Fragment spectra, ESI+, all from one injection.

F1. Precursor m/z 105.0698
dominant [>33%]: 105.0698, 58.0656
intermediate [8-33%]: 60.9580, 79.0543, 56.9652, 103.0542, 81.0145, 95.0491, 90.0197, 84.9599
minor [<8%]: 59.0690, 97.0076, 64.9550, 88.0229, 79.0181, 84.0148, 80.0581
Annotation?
Tentative composition C8H9+. Much of the strong signal is not assigned to this ion. RT 121 s.

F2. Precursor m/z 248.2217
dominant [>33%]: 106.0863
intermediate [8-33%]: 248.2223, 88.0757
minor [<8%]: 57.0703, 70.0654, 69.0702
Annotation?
C13H30NO3+; most likely C13H29NO3 as [M+H]+. No structure assigned. Class: Organonitrogen compounds. RT 132 s.
Annotated peaks: 248.2223: C13H30NO3+ (precursor) | 106.0863: C4H12NO2+ loss of C9H18O | 88.0757: C4H10NO+ loss of C9H20O2 | 57.0703: C4H9+ loss of C9H21NO3

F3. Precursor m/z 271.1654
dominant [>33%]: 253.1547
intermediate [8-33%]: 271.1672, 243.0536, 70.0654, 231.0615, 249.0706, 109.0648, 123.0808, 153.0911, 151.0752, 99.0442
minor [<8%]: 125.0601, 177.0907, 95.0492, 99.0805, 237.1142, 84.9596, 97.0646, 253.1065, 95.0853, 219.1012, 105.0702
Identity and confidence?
Precursor loses H2O to 253.1547. Ranked ion formulas (unconfirmed): C13H23N2O4+ (68% of fragment height). The first would be C13H22N2O4 as [M+H]+. Assuming C13H23N2O4+: main product ions: 253.1547 C13H21N2O3+, 177.0907 C11H13O2+, 153.0911 C9H13O2+, 151.0752 C9H11O2+, 125.0601 C7H9O2+, 123.0808 C8H11O+, 109.0648 C7H9O+, 105.0702 C8H9+, 99.0805 C6H11O+, 99.0442 C5H7O2+, 97.0646 C6H9O+, 95.0853 C7H11+, 95.0492 C6H7O+, 70.0654 C4H8N+. RT 138 s.

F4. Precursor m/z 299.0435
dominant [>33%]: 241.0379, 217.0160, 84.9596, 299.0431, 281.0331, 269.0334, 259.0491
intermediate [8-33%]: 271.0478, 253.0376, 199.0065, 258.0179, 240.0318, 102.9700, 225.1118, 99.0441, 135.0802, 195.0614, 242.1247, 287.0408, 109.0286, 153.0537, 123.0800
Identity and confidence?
Precursor loses H2O to 281.0331, CO to 271.0478, CH2O to 269.0334, CH2O2 to 253.0376. Fragments with one fitting formula: 109.0286 C6H5O2+, 99.0441 C5H7O2+. RT 123 s.

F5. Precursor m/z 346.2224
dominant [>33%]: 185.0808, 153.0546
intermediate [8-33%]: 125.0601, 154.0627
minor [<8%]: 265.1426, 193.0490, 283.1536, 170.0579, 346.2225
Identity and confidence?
Fragments with one fitting formula: 125.0601 C7H9O2+. RT 118 s.

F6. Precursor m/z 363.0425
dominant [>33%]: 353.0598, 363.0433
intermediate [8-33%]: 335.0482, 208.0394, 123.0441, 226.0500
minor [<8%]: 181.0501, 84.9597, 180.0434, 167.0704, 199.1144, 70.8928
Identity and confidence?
Precursor loses CO to 335.0482. Fragments with one fitting formula: 123.0441 C7H7O2+. RT 137 s.

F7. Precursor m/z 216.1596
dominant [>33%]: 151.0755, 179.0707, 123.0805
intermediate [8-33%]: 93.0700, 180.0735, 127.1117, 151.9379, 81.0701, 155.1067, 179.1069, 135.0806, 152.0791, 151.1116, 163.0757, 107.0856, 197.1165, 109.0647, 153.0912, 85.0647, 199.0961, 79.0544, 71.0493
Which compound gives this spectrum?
Tentative composition C11H22NO3+. Much of the strong signal is not assigned to this ion. RT 133 s.

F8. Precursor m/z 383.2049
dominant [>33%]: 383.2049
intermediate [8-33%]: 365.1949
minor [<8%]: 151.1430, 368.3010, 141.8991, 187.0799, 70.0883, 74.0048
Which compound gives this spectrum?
Tentative composition C18H32NaO7+. A better scan would help confirm this. RT 147 s.

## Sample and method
MS platform: Q Exactive
Method: C18 RP-UHPLC Q Exactive positive
Run type: blank
Study: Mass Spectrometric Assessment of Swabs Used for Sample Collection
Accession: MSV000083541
